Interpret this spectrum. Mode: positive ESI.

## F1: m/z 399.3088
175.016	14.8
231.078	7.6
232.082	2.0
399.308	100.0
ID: Tentative composition C23H43O5+. May be an in-source fragment. It comes off at 8.2 min.

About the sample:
Source given for the study: food metagenome
Acquired on: maXis
Run details: method: dilution 5x; material: egg white, soft boiled, cooked
Study: GFOP - subsets - Qemistree
MassIVE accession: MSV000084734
